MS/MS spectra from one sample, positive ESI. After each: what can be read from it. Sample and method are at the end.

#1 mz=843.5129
**Major (above 25% of base peak)** 339.2888 [C21H39O3+] 385.2731 [C25H37O3+] 407.2548 459.2474 [C21H41NaO7P+] 505.2320
**Moderate (5-25%)** 120.9659 361.2708 [C21H38NaO3+]
**Minor (below 5%)** 195.0024 843.5023
Annotation: Best ion formula, uncertain: C46H77NaO10P+. Eluted at 42.0 min.

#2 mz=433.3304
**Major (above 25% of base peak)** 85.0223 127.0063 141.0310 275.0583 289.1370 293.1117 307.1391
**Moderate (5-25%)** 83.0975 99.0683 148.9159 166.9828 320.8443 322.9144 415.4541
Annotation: Best ion formula, uncertain: C27H45O4+. A better scan would help confirm this. Much of the strong signal is not assigned to this ion. Eluted at 41.0 min.

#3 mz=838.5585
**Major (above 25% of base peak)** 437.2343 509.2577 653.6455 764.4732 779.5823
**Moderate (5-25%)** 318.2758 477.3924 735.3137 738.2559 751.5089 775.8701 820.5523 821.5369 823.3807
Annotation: Best ion formula, uncertain: C46H81NO10P+. A better scan would help confirm this. Much of the strong signal is not assigned to this ion. Eluted at 41.9 min.

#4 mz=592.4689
**Major (above 25% of base peak)** 531.4150 [C30H60O5P+ (loss of C2H7NO)] 574.5702 575.6332
**Moderate (5-25%)** 168.0428 504.5750 507.3322 515.6177 532.4294 534.4847 550.5035
**Minor (below 5%)** 346.3737 505.5913 533.4346 584.8928
Annotation: Ion formula C32H67NO6P+; adduct and structure open. Likely class: Glycerophospholipids. A better scan would help confirm this. Eluted at 41.4 min.

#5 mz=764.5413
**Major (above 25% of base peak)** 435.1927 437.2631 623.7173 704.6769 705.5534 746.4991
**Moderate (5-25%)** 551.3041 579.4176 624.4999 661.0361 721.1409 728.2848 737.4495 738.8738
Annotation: Best ion formula, uncertain: C40H79NO10P+. Eluted at 41.7 min.

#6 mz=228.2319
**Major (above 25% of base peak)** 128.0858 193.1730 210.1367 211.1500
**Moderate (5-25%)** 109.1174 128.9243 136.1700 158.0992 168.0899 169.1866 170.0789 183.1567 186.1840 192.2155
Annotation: Ion formula C14H30NO+; adduct and structure open. A better scan would help confirm this. Eluted at 41.6 min.

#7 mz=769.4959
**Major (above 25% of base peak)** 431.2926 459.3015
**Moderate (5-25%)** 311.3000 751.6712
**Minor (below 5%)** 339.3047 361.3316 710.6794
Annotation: Best ion formula, uncertain: C40H75NaO10P+. This ion alone may not settle the call. Eluted at 40.9 min.

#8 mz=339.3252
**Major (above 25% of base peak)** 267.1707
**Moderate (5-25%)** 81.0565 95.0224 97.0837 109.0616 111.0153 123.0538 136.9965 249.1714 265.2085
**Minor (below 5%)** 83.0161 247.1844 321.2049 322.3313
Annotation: Ion formula C22H43O2+; adduct and structure open. A better scan would help confirm this. Much of the strong signal is not assigned to this ion. Eluted at 40.8 min.

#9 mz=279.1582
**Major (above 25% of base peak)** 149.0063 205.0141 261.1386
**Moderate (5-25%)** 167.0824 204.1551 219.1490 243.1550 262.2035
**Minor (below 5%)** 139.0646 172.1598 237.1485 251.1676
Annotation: Ion formula C16H23O4+; adduct and structure open. A better scan would help confirm this. Much of the strong signal is not assigned to this ion. Eluted at 41.3 min.

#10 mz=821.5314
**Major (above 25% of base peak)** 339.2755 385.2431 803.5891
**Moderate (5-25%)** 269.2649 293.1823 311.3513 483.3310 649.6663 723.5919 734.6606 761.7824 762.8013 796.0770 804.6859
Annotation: Best ion formula, uncertain: C46H78O10P+. A better scan would help confirm this. Much of the strong signal is not assigned to this ion. Eluted at 41.4 min.

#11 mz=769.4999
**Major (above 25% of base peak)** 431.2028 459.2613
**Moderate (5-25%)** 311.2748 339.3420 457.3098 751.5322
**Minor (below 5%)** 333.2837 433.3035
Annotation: Best ion formula, uncertain: C40H75NaO10P+. This ion alone may not settle the call. Eluted at 41.9 min.

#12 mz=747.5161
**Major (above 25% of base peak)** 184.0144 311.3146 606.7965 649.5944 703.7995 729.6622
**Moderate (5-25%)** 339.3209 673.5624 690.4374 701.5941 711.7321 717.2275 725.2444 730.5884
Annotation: Best ion formula, uncertain: C40H76O10P+. This ion alone may not settle the call. Eluted at 41.8 min.

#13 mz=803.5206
**Major (above 25% of base peak)** 339.2898 [C21H39O3+] 385.3228 785.7242
**Moderate (5-25%)** 184.0648 293.2366 311.2830 465.3934 [C29H53O4+] 475.4359 [C28H59O5+] 564.2503 575.7146 604.6586 745.5804 784.6924 786.6553
Annotation: Best ion formula, uncertain: C46H76O9P+. Eluted at 42.2 min.

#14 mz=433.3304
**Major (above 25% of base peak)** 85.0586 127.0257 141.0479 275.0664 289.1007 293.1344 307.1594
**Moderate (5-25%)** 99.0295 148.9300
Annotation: Best ion formula, uncertain: C27H45O4+. This spectrum alone may not be enough to confirm it. Much of the strong signal is not assigned to this ion. Eluted at 42.0 min.

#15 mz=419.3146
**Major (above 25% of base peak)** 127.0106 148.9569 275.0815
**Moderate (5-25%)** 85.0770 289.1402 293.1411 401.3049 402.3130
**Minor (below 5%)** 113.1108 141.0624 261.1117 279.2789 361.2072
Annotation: Best ion formula, uncertain: C26H43O4+. Much of the strong signal is not assigned to this ion. Eluted at 41.7 min.

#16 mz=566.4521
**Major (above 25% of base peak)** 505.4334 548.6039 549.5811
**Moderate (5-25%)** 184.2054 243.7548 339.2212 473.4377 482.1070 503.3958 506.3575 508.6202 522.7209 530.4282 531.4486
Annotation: Ion formula C30H65NO6P+; adduct and structure open. A better scan would help confirm this. Eluted at 41.5 min.

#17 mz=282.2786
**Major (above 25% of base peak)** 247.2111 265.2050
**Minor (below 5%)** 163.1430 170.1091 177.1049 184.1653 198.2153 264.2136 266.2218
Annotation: Best ion formula, uncertain: C18H36NO+. Much of the strong signal is not assigned to this ion. Eluted at 42.2 min.

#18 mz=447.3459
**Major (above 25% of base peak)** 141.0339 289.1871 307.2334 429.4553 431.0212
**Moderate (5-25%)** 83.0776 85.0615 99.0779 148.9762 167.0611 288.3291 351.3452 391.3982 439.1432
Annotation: Best ion formula, uncertain: C28H47O4+. Much of the strong signal is not assigned to this ion. Eluted at 41.9 min.

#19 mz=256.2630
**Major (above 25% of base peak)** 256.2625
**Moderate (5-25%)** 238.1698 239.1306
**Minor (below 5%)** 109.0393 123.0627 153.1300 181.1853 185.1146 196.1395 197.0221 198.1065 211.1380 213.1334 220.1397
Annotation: Best ion formula, uncertain: C16H34NO+. A better scan would help confirm this. Eluted at 40.6 min.

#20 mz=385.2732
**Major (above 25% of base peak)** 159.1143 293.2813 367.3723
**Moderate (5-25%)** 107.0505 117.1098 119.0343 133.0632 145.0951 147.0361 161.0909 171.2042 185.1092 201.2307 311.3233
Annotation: Ion formula C25H37O3+; adduct and structure open. A better scan would help confirm this. Much of the strong signal is not assigned to this ion. Eluted at 42.1 min.

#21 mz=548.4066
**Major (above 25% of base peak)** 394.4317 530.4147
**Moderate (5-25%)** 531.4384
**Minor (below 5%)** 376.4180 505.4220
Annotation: Best ion formula, uncertain: C29H59NO6P+. A better scan would help confirm this. Much of the strong signal is not assigned to this ion. Eluted at 41.6 min.

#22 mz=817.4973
**Major (above 25% of base peak)** 313.2729 [C19H37O3+] 385.2726 [C25H37O3+] 407.2549 433.2317 [C19H39NaO7P+] 505.2314 [C25H39NaO7P+]
**Moderate (5-25%)** 120.9658 184.0729 [C9H12O4+•]
**Minor (below 5%)** 817.4949 [C44H75NaO10P+ precursor]
Annotation: Best ion formula, uncertain: C44H75NaO10P+. Eluted at 40.8 min.

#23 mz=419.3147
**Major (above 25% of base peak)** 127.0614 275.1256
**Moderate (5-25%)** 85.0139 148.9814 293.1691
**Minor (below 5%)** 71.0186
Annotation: Ion formula C26H43O4+; adduct and structure open. A better scan would help confirm this. Much of the strong signal is not assigned to this ion. Eluted at 40.7 min.

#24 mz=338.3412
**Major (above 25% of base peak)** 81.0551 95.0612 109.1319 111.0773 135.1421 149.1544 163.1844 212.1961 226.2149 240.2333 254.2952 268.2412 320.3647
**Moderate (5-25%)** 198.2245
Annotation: Best ion formula, uncertain: C22H44NO+. Eluted at 41.6 min.

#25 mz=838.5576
**Major (above 25% of base peak)** 437.1962 [C26H29O6+] 509.2534 [C26H40NO7P+•] 653.6906
**Moderate (5-25%)** 631.6281 638.6248 [C44H80NO+] 655.7076 750.7623 764.4624 [C42H69O10P+•] 778.5938 779.7239 795.3907 820.2644 821.6010
**Minor (below 5%)** 776.6802
Annotation: Best ion formula, uncertain: C46H81NO10P+. A better scan would help confirm this. Eluted at 40.9 min.

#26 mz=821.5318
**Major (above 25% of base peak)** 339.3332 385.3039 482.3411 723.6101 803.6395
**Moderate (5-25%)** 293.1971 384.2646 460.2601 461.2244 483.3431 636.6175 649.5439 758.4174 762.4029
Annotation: Best ion formula, uncertain: C46H78O10P+. A better scan would help confirm this. Much of the strong signal is not assigned to this ion. Eluted at 42.3 min.

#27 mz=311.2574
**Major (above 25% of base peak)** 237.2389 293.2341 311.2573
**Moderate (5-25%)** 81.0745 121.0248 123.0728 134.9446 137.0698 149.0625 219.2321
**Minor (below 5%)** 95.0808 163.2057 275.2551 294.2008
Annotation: Best ion formula, uncertain: C19H35O3+. A better scan would help confirm this. Eluted at 41.7 min.

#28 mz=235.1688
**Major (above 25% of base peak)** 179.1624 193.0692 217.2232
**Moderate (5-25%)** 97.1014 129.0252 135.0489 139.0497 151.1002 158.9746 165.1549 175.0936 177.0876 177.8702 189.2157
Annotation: Best ion formula, uncertain: C15H23O2+. A better scan would help confirm this. Much of the strong signal is not assigned to this ion. Eluted at 41.0 min.

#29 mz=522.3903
**Major (above 25% of base peak)** 350.3776 [C24H48N+] 368.3882 [C24H50NO+]
**Moderate (5-25%)** 448.3546 [C24H51NO4P+ (loss of C3H6O2)] 504.3804 [C27H55NO5P+ (loss of H2O)] 522.3912 [C27H57NO6P+ precursor]
**Minor (below 5%)** 155.0103 [C3H8O5P+]
Annotation: A weak lead: LPE O-22:1, C27H56NO6P, [M+H]+. Eluted at 41.7 min.

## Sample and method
Source: Homo sapiens
Instrument: LTQ Orbitrap Velos
Treatment: MERS-CoV delta35 mutant infection
Time: 0 hours
Material: Calu-3 2B4 cells
Method: lipidomics, positive mode
Study: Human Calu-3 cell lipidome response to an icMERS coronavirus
